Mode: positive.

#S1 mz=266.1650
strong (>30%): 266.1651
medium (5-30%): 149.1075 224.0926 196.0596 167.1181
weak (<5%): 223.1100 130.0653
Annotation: Ion formula probably C17H20N3+. Observed at 4.6 min.
Assigned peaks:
- 130.0653 C9H8N+
- 149.1075 C9H13N2+
- 223.1100 C14H13N3+•
- 266.1651 precursor

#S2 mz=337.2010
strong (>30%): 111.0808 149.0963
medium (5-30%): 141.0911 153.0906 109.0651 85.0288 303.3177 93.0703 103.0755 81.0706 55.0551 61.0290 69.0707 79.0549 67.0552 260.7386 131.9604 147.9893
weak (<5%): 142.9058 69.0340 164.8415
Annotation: Ion formula probably C19H29O5+. Observed at 4.6 min.
Assigned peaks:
- 55.0551 C4H7+
- 61.0290 C2H5O2+
- 67.0552 C5H7+
- 69.0340 C4H5O+
- 69.0707 C5H9+
- 79.0549 C6H7+
- 81.0706 C6H9+
- 85.0288 C4H5O2+
- 93.0703 C7H9+
- 103.0755 C5H11O2+
- 109.0651 C7H9O+
- 111.0808 C7H11O+
- 141.0911 C8H13O2+
- 149.0963 C10H13O+
- 153.0906 C9H13O2+

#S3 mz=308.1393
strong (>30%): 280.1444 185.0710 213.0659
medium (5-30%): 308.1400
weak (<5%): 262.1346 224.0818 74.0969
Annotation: [M+H-H2O]+ of C18H19N3O3; probably CC(C)CC(NC(=O)c1cc2c(cn1)[nH]c1ccccc12)C(=O)O or a near isomer. Observed at 4.6 min.
Assigned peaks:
- 185.0710 C11H9N2O+
- 213.0659 C12H9N2O2+ (loss of C6H9N)
- 224.0818 C13H10N3O+ (loss of C5H8O)
- 262.1346 C17H16N3+ (loss of CH2O2)
- 280.1444 C17H18N3O+ (loss of CO)
- 308.1400 precursor
Chance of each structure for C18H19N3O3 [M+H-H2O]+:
- CC(C)CC(NC(=O)c1cc2c(cn1)[nH]c1ccccc12)C(=O)O, p=0.72
- CCC(C)C(NC(=O)c1cc2c(cn1)[nH]c1ccccc12)C(=O)O, p=0.05
- not listed, p=0.23

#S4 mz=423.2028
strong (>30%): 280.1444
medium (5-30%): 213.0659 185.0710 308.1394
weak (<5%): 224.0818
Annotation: Tentatively CC(C)CC(NC(=O)c1cc2c(cn1)[nH]c1ccccc12)C(=O)N1CCCC1C(=O)O or a related isomer (C23H26N4O4, [M+H]+). Observed at 4.6 min.
Assigned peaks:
- 185.0710 C11H9N2O+
- 213.0659 C12H9N2O2+
- 280.1444 C17H18N3O+
- 308.1394 C18H18N3O2+
Chance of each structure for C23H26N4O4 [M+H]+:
- CC(C)CC(NC(=O)c1cc2c(cn1)[nH]c1ccccc12)C(=O)N1CCCC1C(=O)O, p=0.65
- CCC(C)C(NC(=O)c1cc2c(cn1)[nH]c1ccccc12)C(=O)N1CCCC1C(=O)O, p=0.06
- not listed, p=0.29

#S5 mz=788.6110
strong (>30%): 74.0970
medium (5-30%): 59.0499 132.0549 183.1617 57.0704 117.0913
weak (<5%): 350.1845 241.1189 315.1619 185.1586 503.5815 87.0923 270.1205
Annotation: Small ions: 117.0913 C6H13O2+, 74.0970 C4H12N+, 57.0704 C4H9+. Formula: undetermined. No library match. Observed at 4.7 min.

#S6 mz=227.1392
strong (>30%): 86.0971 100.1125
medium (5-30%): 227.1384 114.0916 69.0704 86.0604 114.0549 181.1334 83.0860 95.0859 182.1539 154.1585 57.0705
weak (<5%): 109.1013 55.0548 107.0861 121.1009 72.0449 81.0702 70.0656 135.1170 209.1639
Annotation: Likely formula C11H18N2O3 ([M+H]+, ion C11H19N2O3+). Observed at 4.7 min.
Assigned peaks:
- 55.0548 C4H7+
- 57.0705 C4H9+
- 69.0704 C5H9+
- 83.0860 C6H11+
- 86.0604 C4H8NO+
- 86.0971 C5H12N+
- 95.0859 C7H11+
- 100.1125 C6H14N+
- 107.0861 C8H11+
- 109.1013 C8H13+
- 114.0549 C5H8NO2+
- 114.0916 C6H12NO+
- 121.1009 C9H13+
- 181.1334 C10H17N2O+ (loss of CH2O2)
- 227.1384 precursor
Chance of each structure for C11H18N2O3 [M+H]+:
- cyclo(L-Leu-L-4-Hyp), CC(C)CC1NC(=O)C2CC(O)CN2C1=O, p=0.15
- CC(C)CC1NC(=O)C2C(O)CCN2C1=O, p=0.11
- CCC(C)C1NC(=O)C2CC(O)CN2C1=O, p=0.06
- CCC(C)C1NC(=O)C2C(O)CCN2C1=O, p=0.04
- CC(C)CC1N=C(O)C2CCC(O)N2C1=O, p=0.03
- not listed, p=0.61

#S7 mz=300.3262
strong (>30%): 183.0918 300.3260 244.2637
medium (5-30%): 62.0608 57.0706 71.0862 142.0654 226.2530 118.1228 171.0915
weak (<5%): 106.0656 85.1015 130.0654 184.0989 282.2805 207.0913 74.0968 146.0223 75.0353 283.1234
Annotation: Likely formula C19H41NO ([M+H]+, ion C19H42NO+). Observed at 4.9 min.

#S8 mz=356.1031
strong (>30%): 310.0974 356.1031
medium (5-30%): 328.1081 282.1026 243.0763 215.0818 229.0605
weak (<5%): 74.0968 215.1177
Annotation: Likely Pityriacitrin B, O=C(O)c1cc2c([nH]c3ccccc32)c(C(=O)c2c[nH]c3ccccc23)n1 (C21H13N3O3, [M+H]+). Observed at 4.7 min.
Assigned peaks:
- 229.0605 C12H9N2O3+
- 282.1026 C19H12N3+ (loss of C2H2O3)
- 310.0974 C20H12N3O+ (loss of CH2O2)
- 328.1081 C20H14N3O2+ (loss of CO)
- 356.1031 precursor
Chance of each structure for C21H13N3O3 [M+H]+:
- Pityriacitrin B, O=C(O)c1cc2c([nH]c3ccccc32)c(C(=O)c2c[nH]c3ccccc23)n1, p=0.73
- not listed, p=0.27

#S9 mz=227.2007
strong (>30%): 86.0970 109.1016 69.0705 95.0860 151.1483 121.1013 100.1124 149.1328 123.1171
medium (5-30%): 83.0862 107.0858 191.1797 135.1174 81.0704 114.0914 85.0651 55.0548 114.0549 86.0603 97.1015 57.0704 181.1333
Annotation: Mass differences fit 2 H2O to 191.1797. Small ions: 151.1483 C11H19+, 123.1171 C9H15+, 109.1016 C8H13+, 97.1015 C7H13+, 95.0860 C7H11+, 85.0651 C5H9O+, 81.0704 C6H9+, 57.0704 C4H9+. Formula: undetermined. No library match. Observed at 4.7 min.

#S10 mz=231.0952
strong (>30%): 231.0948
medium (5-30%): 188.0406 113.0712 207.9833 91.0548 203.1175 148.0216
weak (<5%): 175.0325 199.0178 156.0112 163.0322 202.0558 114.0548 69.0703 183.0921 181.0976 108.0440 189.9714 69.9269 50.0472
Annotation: Mass differences fit CH4S to 183.0921, C4H8 to 175.0325, C5H8 to 163.0322. Small ions: 91.0548 C7H7+. Formula: undetermined. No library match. Observed at 4.5 min.

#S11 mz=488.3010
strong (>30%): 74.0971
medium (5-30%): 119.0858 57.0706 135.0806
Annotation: Ion formula probably C28H42NO6+. This scan alone may not settle the call. Observed at 4.6 min.
Assigned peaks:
- 57.0706 C4H9+
- 74.0971 C4H12N+
- 119.0858 C9H11+
- 135.0806 C9H11O+

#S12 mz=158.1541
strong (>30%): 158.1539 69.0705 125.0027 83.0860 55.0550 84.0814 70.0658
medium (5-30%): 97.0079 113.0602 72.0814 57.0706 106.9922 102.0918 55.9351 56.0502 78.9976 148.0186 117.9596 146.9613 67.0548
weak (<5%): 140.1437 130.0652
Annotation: Likely formula C9H19NO ([M+H]+, ion C9H20NO+). Observed at 4.8 min.
Assigned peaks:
- 55.0550 C4H7+
- 56.0502 C3H6N+
- 57.0706 C4H9+
- 67.0548 C5H7+ (loss of C4H13NO)
- 69.0705 C5H9+ (loss of C4H11NO)
- 70.0658 C4H8N+ (loss of C5H12O)
- 72.0814 C4H10N+ (loss of C5H10O)
- 83.0860 C6H11+ (loss of C3H9NO)
- 84.0814 C5H10N+ (loss of C4H10O)
- 102.0918 C5H12NO+ (loss of C4H8)
- 140.1437 C9H18N+ (loss of H2O)
- 158.1539 precursor

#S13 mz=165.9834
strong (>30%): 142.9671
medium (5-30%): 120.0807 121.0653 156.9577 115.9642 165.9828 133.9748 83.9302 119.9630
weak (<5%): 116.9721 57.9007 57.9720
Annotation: Likely inorganic or metal-containing ion. Observed at 4.6 min.

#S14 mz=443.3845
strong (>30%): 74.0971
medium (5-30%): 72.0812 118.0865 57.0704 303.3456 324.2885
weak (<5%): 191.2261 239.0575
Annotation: Small ions: 118.0865 C5H12NO2+, 72.0812 C4H10N+, 57.0704 C4H9+. Formula: undetermined. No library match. Observed at 5.0 min.

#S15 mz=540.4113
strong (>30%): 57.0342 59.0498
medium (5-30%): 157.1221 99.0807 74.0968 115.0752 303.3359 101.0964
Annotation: Likely formula C27H54O9 ([M+NH4]+, ion C27H58NO9+). Observed at 4.8 min.
Assigned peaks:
- 57.0342 C3H5O+
- 59.0498 C3H7O+
- 99.0807 C6H11O+
- 101.0964 C6H13O+
- 115.0752 C6H11O2+
- 157.1221 C9H17O2+
Chance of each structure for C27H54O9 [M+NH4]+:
- C=CCOCC(C)OCC(C)OCC(C)OCC(C)OCC(C)OCC(C)OCC(C)OCC(C)O (in silico), p=0.19
- C=CCOC(C)COC(C)COC(C)COC(C)COC(C)COC(C)COC(C)COC(C)CO (in silico), p=0.03
- not listed, p=0.78

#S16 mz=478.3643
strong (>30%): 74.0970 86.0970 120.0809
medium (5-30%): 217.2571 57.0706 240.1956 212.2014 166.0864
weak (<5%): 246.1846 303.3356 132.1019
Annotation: Formula candidates: C27H48N3O4+, score 0.71. Top candidate: [M+H]+ of C27H47N3O4. Under C27H48N3O4+: peaks explained: 240.1956 C14H26NO2+, 212.2014 C13H26NO+, 166.0864 C9H12NO2+, 120.0809 C8H10N+, 86.0970 C5H12N+, 74.0970 C4H12N+, 57.0706 C4H9+. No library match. Observed at 4.8 min.

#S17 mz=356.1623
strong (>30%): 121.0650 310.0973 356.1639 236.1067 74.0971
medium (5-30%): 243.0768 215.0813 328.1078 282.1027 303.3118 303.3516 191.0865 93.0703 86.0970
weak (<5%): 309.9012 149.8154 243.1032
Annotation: Ion formula probably C19H27KNO3+. This ion alone may not settle the call. Observed at 4.8 min.
Assigned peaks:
- 74.0971 C4H12N+
- 86.0970 C5H12N+
- 93.0703 C7H9+
- 121.0650 C8H9O+
- 191.0865 C15H11+
- 282.1027 C16H19KO2+•
- 310.0973 C17H19KO3+•
- 356.1639 precursor

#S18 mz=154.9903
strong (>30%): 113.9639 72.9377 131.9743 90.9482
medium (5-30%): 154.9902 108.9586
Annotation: Likely inorganic or metal-containing ion. Observed at 4.9 min.

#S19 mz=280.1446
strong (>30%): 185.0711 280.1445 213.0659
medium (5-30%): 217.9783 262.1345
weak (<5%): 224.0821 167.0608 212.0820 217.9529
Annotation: Likely formula C17H17N3O ([M+H]+, ion C17H18N3O+). Observed at 4.6 min.
Assigned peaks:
- 185.0711 C11H9N2O+ (loss of C6H9N)
- 224.0821 C13H10N3O+ (loss of C4H8)
- 262.1345 C17H16N3+ (loss of H2O)
- 280.1445 precursor

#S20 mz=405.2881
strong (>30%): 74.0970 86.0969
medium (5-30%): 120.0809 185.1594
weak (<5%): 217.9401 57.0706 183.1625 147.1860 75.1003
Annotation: Small ions: 120.0809 C8H10N+, 86.0969 C5H12N+. Formula: undetermined. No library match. Observed at 4.8 min.

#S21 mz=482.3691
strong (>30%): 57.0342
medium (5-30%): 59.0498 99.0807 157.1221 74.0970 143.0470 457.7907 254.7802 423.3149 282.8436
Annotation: Small ions: 99.0807 C6H11O+, 74.0970 C4H12N+. Formula: undetermined. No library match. Observed at 4.6 min.

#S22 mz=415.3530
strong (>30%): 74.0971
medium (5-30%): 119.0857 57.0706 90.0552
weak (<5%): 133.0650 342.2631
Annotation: Ion formula probably C23H47N2O4+. This ion alone may not settle the call. Observed at 4.8 min.
Assigned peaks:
- 57.0706 C4H9+
- 74.0971 C4H12N+
- 90.0552 C3H8NO2+
- 119.0857 C9H11+

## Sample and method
Source: Bacillus subtilis
Run details: treatment: untreated control
Project: ChemProp2-Xenobiotic Metabolism
